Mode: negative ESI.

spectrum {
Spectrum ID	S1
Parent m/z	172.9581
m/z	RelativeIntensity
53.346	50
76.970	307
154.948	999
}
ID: Best ion formula, uncertain: C2H5O5S2-. This scan alone may not settle the call. Observed at 21 s. Energy setting: 77.
Peaks: m/z 76.970 CHO2S- (loss of CH4O3S) | m/z 154.948 C2H3O4S2- (loss of H2O)

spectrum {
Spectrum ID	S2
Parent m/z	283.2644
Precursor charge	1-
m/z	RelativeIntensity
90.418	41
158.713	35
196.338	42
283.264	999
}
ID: Best ion formula, uncertain: C18H35O2-. This scan alone may not settle the call. Observed at 21 s. Energy setting: 77.

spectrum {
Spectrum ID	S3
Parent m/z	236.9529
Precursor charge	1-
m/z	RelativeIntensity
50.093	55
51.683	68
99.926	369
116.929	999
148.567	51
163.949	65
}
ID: Reads as inorganic or metal-containing ion. This scan alone may not settle the call. Observed at 22 s. Energy setting: 77.

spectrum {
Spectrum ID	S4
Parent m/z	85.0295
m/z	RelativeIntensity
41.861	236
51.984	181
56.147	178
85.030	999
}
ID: The ion is C4H5O2-. This scan alone may not settle the call. Observed at 22 s. Energy setting: 77.

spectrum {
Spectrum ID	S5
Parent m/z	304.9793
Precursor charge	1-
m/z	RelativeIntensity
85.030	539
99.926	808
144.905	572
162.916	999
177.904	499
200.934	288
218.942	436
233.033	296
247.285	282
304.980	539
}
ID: Reads as inorganic or metal-containing ion. Observed at 22 s. Energy setting: 77.

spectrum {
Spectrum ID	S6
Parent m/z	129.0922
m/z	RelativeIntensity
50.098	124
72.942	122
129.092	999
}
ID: The ion is C7H13O2-. This scan alone may not settle the call. Observed at 22 s. Energy setting: 77.

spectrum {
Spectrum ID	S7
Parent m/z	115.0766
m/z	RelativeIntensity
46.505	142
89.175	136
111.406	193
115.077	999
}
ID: The ion is C6H11O2-. This scan alone may not settle the call. The spectrum may be mixed. Observed at 22 s. Energy setting: 77.

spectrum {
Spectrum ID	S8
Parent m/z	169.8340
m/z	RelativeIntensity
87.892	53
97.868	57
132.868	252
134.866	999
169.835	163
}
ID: Reads as inorganic or metal-containing ion. Observed at 23 s. Energy setting: 77.

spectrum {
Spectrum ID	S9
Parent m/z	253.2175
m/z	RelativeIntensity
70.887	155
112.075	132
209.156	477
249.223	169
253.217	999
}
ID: The ion is C16H29O2-. This scan alone may not settle the call. Observed at 23 s. Energy setting: 77.

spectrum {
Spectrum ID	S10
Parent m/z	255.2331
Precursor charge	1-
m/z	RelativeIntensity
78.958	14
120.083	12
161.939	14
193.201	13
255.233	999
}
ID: Best ion formula, uncertain: C16H31O2-. Observed at 24 s. Energy setting: 77.

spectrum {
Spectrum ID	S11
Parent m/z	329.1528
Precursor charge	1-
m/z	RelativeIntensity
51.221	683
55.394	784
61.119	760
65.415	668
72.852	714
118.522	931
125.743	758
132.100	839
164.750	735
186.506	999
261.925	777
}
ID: Best ion formula, uncertain: C17H26ClO4-. This scan alone may not settle the call. Much of the strong signal is not assigned to this ion. Observed at 24 s. Energy setting: 77.

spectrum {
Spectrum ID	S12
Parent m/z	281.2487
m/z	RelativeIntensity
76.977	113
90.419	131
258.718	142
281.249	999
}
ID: The ion is C18H33O2-. This scan alone may not settle the call. Observed at 24 s. Energy setting: 77.

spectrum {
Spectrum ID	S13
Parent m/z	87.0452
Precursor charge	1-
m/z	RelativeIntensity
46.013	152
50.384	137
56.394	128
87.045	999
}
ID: Best ion formula, uncertain: C4H7O2-. This scan alone may not settle the call. Observed at 24 s. Energy setting: 77.

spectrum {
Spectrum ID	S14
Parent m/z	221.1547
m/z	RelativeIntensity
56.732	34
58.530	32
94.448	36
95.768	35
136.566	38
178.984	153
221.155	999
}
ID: Best ion formula, uncertain: C14H21O2-. This scan alone may not settle the call. Observed at 24 s. Energy setting: 77.

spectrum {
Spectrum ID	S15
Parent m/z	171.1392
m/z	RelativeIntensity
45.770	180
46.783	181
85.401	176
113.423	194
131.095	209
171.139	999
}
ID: The ion is C10H19O2-. This scan alone may not settle the call. The spectrum may be mixed. Observed at 24 s. Energy setting: 77.

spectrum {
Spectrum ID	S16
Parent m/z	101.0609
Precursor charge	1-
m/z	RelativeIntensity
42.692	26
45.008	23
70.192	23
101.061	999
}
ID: The ion is C5H9O2-. This scan alone may not settle the call. Observed at 24 s. Energy setting: 77.

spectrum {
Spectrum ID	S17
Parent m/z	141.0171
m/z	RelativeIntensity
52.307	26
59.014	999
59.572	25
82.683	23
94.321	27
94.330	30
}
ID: Probably not a sample metabolite as such: salt cluster ion, C4H6O4Na-. This scan alone may not settle the call. Observed at 24 s. Energy setting: 77.

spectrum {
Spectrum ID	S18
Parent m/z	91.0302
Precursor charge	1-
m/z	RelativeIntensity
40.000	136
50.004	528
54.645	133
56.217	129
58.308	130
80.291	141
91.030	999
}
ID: The ion is C5H3N2-. This scan alone may not settle the call. Observed at 24 s. Energy setting: 77.

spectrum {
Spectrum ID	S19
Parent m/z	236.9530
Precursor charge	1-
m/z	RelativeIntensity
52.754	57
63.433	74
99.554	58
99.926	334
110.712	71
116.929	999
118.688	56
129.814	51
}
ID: Reads as inorganic or metal-containing ion. This scan alone may not settle the call. Observed at 25 s. Energy setting: 77.

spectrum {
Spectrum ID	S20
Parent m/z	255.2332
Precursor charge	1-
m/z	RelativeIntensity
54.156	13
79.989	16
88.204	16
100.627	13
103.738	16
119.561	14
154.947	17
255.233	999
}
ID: The ion is C16H31O2-. This scan alone may not settle the call. Observed at 27 s. Energy setting: 77.

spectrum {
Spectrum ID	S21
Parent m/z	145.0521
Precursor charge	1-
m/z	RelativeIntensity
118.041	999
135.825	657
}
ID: The ion is C7H5N4-. This scan alone may not settle the call. Observed at 27 s. Energy setting: 77.
Peaks: m/z 118.041 C6H4N3- (loss of HCN)

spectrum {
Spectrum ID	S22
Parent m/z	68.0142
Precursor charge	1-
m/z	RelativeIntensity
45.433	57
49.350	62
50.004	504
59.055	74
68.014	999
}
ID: C3H2NO-; most likely C3H3NO as [M-H]-. No structure assigned. Observed at 27 s. Energy setting: 77.
Peaks: m/z 50.004 C3N- (loss of H2O) | m/z 68.014 precursor

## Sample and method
Species: Escherichia coli
Instrument: Thermo Orbitrap Exploris 240
Time: 2 h
Strain: clinical isolate
Material: bacterial cell pellet
Treatment: untreated growth control
Sample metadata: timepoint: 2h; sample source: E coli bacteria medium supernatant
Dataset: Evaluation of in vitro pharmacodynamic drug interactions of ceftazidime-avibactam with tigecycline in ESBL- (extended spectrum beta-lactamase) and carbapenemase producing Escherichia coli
